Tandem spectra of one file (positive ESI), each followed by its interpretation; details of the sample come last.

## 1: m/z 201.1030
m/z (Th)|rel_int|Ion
90.0262|4|
92.0571|4|
101.0549|4|
128.9517|6|
131.0575|4|
132.0783|16|
135.9451|6|
137.0990|4|
140.0748|4|
142.0664|8|C10H8N+ loss of C2H5NO
147.9799|6|
148.0145|4|
148.1852|5|
155.0121|4|
158.9590|12|
159.0934|100|C10H11N2+ loss of C2H2O
160.0944|12|
173.1202|6|
180.0667|5|
184.0747|7|
189.0244|4|
201.1033|32|C12H13N2O+ precursor
Result: Tentative composition C12H13N2O+. The call may need more than this one scan. RT 4.2 min.

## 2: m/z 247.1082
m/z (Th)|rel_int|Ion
118.0667|16|C8H8N+
130.0675|56|
131.0696|4|
132.0821|35|C9H10N+
142.0649|9|
143.0728|6|
144.0806|9|
146.0612|34|C9H8NO+
158.0835|6|
159.0942|66|
160.0978|5|
170.0602|21|C11H8NO+ loss of C2H7NO2
183.0964|5|
187.0914|8|
188.0715|100|C11H10NO2+ loss of C2H5NO
189.0773|12|
190.0723|5|
201.1035|88|C12H13N2O+ loss of CH2O2
202.1058|15|
205.0971|38|
229.0984|11|C13H13N2O2+ loss of H2O
247.1060|33|
Result: Tentatively Indolelactic acid, O=C(O)C(O)Cc1c[nH]c2ccccc12 (C11H11NO3, [M+CH3CN+H]+). This ion alone may not settle the call. RT 4.3 min.

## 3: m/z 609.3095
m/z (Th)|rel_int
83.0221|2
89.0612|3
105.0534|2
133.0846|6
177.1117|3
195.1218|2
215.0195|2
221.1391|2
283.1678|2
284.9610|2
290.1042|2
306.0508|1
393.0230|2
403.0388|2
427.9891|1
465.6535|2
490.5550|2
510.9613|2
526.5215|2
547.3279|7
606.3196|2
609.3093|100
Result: Ion formula C26H50NaO14+; adduct and structure open. This ion alone may not settle the call. RT 4.3 min.

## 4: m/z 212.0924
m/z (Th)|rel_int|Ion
84.9583|7|
102.9706|4|
109.0520|4|
124.0752|10|
125.9883|6|
137.0491|12|
143.9975|7|
149.9404|5|
150.0902|6|
151.0630|6|
152.0722|29|C8H10NO2+ loss of C2H4O2
153.0705|3|
154.0800|3|
166.0881|59|C9H12NO2+ loss of CH2O2
180.0634|9|
184.0979|27|C9H14NO3+ loss of CO
186.1078|4|
188.0284|4|
193.0505|11|
194.0848|14|
195.0845|3|
212.0922|100|C10H14NO4+ precursor
Result: Ion C10H14NO4+, likely [M+H]+ of C10H13NO4; structure open. RT 4.3 min.

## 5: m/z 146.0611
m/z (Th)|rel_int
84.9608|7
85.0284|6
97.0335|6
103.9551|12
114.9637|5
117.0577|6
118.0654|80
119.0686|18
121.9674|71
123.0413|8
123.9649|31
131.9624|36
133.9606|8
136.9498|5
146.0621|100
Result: Ion formula C9H8NO+; adduct and structure open. RT 4.3 min.

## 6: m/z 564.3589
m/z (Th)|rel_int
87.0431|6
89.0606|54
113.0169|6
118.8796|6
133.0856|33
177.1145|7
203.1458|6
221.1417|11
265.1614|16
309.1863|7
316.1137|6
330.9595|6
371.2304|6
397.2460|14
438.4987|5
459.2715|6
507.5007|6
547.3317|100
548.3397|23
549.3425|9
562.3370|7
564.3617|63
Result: Ion formula C24H54NO13+; adduct and structure open. RT 4.3 min.

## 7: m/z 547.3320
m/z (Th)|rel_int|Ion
87.0446|14|C4H7O2+
89.0608|88|C4H9O2+
117.0904|14|
133.0864|100|C6H13O3+
133.9697|12|
134.0925|13|
177.1123|44|C8H17O4+
179.1216|9|
221.1352|12|
260.9805|9|
265.1687|13|
270.9811|10|
283.1765|14|C12H27O7+
312.9017|9|
364.0580|10|
371.2312|10|C16H35O9+
404.1365|9|
474.5575|10|
526.5085|17|
526.9883|14|
527.5082|10|
547.3315|31|C24H51O13+ precursor
Result: Likely dodecaethylene glycol, OCCOCCOCCOCCOCCOCCOCCOCCOCCOCCOCCOCCO (C24H50O13, [M+H]+). Class: Organooxygen compounds. RT 4.3 min.
Structure candidates for C24H50O13 [M+H]+, most likely first: 0.82 dodecaethylene glycol, OCCOCCOCCOCCOCCOCCOCCOCCOCCOCCOCCOCCO; 0.07 OCCOCCOCCOCCOCCOCCCCOCCOCCOCCOCCOCCOO; 0.11 none of these

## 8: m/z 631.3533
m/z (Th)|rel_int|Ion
87.0447|12|C4H7O2+
89.0604|50|C4H9O2+
99.0449|6|C5H7O2+
111.0445|7|C6H7O2+
125.0615|6|
131.0716|5|C6H11O3+
133.0862|52|C6H13O3+
155.0715|21|C8H11O3+
173.0822|7|C8H13O4+
177.1133|24|C8H17O4+
199.0954|7|
221.1366|5|
239.1490|5|C10H23O6+
261.1318|7|
287.1494|4|C14H23O6+
305.1577|10|
349.1862|8|C16H29O8+
393.2119|5|
437.2398|5|C20H37O10+
543.3012|6|C24H47O13+ loss of C4H8O2
587.3273|8|
631.3535|100|C28H55O15+ precursor
Result: Ion C28H55O15+, likely [M+H]+ of C28H54O15; structure open. RT 4.4 min.
Structure candidates for C28H54O15 [M+H]+, most likely first: 0.05 OCCOCCOCCOCCOCCOCCOC1COC2C(OCCOCCOCCOCCOCCO)COC12 (in silico); 0.04 O=C(O)CCCCC(=O)OCCOCCOCCOCCOCCOCCOCCOCCOCCOCCOCCO; 0.03 O=C(CCCCC(=O)OCCOCCOCCOCCOCCOCCO)OCCOCCOCCOCCOCCO (in silico); 0.88 none of these

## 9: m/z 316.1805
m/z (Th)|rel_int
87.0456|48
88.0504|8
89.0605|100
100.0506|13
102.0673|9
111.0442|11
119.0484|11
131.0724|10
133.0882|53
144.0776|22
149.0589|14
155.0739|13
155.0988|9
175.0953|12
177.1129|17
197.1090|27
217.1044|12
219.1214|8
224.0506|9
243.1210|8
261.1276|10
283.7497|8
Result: Small ions: 100.0506 C3H6N3O+, 89.0605 C4H9O2+. RT 4.4 min.

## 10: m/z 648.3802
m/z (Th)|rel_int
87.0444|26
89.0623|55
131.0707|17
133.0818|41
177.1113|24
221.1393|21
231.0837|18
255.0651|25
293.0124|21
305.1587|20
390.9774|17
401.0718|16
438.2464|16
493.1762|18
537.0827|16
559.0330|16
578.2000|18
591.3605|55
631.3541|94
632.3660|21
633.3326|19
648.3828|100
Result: Ion formula C28H58NO15+; adduct and structure open. This scan alone may not settle the call. RT 4.4 min.

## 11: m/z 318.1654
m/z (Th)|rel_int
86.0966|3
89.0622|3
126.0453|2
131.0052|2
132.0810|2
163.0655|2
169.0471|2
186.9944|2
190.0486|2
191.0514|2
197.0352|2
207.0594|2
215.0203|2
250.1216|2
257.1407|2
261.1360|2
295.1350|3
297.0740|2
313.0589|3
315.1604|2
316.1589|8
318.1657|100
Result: Small ions: 132.0810 C9H10N+, 86.0966 C5H12N+. RT 4.4 min.

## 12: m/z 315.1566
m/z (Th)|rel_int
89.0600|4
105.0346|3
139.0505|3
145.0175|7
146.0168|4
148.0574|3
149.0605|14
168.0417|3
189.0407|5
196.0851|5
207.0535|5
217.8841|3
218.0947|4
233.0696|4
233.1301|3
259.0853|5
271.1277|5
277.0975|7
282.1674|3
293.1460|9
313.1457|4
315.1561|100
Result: Small ions: 139.0505 C6H7N2O2+, 89.0600 C4H9O2+. RT 4.4 min.

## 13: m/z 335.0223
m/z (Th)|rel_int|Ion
137.0249|3|
199.0782|9|
211.0745|4|
227.0651|4|
255.0654|100|C15H11O4+ loss of SO3
256.0699|16|
335.0249|27|C15H11O7S+ precursor
Result: Tentative composition C15H11O7S+. This scan alone may not settle the call. RT 4.4 min.

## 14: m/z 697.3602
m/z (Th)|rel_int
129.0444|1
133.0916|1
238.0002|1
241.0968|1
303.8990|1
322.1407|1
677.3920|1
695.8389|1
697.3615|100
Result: Ion formula C30H58NaO16+; adduct and structure open. This ion alone may not settle the call. RT 4.4 min.

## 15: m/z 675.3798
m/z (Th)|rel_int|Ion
87.0453|19|C4H7O2+
89.0608|62|C4H9O2+
99.0443|15|C5H7O2+
111.0440|16|C6H7O2+
125.0613|11|C7H9O2+
131.0702|9|C6H11O3+
133.0869|72|C6H13O3+
137.0598|7|C8H9O2+
155.0709|22|C8H11O3+
173.0835|12|
177.1142|31|
199.0965|8|
217.1051|7|
221.1403|8|C10H21O5+
243.1231|10|C12H19O5+
261.1320|8|
287.1493|14|C14H23O6+
305.1634|16|
331.1764|8|C16H27O7+
349.1857|12|
631.3556|8|C28H55O15+ loss of C2H4O
675.3793|100|C30H59O16+ precursor
Result: Tentative composition C30H59O16+. This scan alone may not settle the call. RT 4.4 min.
Structure candidates for C30H58O16 [M+H]+, most likely first: 0.07 COCC(OC)C(OC)C(OC)C(COC1OC(COC2OC(COC)C(OC)C(OC)C2OC)C(OC)C(OC)C1OC)OC; 0.05 COC(=O)CCOCCOCCOCCOCCOCCOCCOCCOCCOCCOCCOCCOCCC(=O)OC; 0.04 COC(=O)CCOCCOCCOCCOCCOCCOCCOCCOCCOCCOCCOCCOCCOC(C)=O; 0.04 O=C(O)CCCCC(=O)OCCOCCOCCOCCOCCOCCOCCOCCOCCOCCOCCOCCO; 0.04 COCC(OC)C(OC)C(OC1OC(COC)C(OC2OC(COC)C(OC)C(OC)C2OC)C(OC)C1OC)C(COC)OC; 0.76 none of these

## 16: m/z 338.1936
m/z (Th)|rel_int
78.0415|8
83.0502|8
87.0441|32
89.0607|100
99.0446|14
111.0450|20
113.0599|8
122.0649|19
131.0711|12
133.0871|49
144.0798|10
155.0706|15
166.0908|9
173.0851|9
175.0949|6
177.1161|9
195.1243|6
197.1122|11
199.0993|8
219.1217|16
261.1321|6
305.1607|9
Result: Small ions: 133.0871 C6H13O3+, 111.0450 C6H7O2+, 89.0607 C4H9O2+, 87.0441 C4H7O2+, 83.0502 C5H7O+. RT 4.4 min.

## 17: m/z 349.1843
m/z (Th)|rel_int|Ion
85.0297|14|C4H5O2+
89.0603|100|C4H9O2+
90.0630|24|
99.0448|29|C5H7O2+
111.0447|16|C6H7O2+
129.0557|20|C6H9O3+
133.0863|32|C6H13O3+
144.0778|22|
155.0714|12|C8H11O3+
175.0957|11|
186.0868|25|
208.1023|25|
217.1061|16|C8H18NaO5+
252.1262|12|
259.1151|13|
261.1308|15|
274.1385|10|
303.1437|15|C12H24NaO7+ loss of C2H6O
305.1540|26|
331.1740|25|C14H28NaO7+ loss of H2O
347.1688|34|
349.1876|25|C14H30NaO8+ precursor
Result: [M+Na]+ of C14H30O8; a weak lead is heptaethylene glycol, OCCOCCOCCOCCOCCOCCOCCO or something close to it. RT 4.4 min.

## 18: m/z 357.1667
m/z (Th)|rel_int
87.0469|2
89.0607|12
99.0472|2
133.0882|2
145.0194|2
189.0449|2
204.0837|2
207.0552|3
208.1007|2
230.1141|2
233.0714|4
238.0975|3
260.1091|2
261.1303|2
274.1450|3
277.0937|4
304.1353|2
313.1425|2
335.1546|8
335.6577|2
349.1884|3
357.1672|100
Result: Small ions: 89.0607 C4H9O2+. RT 4.4 min.

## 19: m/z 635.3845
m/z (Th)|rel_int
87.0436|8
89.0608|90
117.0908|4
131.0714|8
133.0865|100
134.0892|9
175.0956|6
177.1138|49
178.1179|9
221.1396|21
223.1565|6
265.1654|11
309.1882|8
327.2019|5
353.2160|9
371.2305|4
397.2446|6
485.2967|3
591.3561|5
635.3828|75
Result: Small ions: 131.0714 C6H11O3+, 89.0608 C4H9O2+. RT 4.5 min.

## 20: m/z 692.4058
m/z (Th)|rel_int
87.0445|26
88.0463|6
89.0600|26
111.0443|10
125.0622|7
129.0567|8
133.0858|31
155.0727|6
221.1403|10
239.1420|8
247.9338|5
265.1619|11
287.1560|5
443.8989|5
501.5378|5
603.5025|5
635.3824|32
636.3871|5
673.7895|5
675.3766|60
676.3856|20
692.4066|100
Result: Ion formula C30H62NO16+; adduct and structure open. This scan alone may not settle the call. RT 4.5 min.

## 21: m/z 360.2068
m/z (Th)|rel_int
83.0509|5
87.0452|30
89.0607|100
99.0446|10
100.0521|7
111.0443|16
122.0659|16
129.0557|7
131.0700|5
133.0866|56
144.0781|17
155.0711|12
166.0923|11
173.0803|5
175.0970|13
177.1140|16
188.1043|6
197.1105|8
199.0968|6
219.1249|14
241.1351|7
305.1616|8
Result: Small ions: 129.0557 C6H9O3+, 89.0607 C4H9O2+, 87.0452 C4H7O2+. RT 4.5 min.

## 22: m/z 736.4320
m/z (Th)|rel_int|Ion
87.0443|5|C4H7O2+
89.0608|32|C4H9O2+
90.0637|3|
99.0454|9|C5H7O2+
111.0450|7|C6H7O2+
125.0596|5|C7H9O2+
133.0867|27|C6H13O3+
155.0718|8|C8H11O3+
177.1128|12|C8H17O4+
199.0985|3|C10H15O4+
221.1371|3|
261.1323|3|
287.1457|3|C21H19O+
349.1871|2|
393.2079|3|C25H29O4+
455.2514|2|
481.2600|3|
675.3752|4|
719.4068|63|C32H63O17+ loss of NH3
720.4083|21|
721.4146|5|
736.4326|100|C32H66NO17+ precursor
Result: Tentative composition C32H66NO17+. RT 4.5 min.

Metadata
Organism: Mus musculus
Mass spectrometer: maXis 4G
Study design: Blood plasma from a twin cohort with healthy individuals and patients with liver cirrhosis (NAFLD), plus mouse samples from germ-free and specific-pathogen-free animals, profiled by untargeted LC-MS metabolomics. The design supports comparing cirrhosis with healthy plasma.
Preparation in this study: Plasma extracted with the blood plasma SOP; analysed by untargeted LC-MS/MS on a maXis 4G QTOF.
Sample metadata: group: germ-free mouse
Data set: Nobel twin study blood plasma
MassIVE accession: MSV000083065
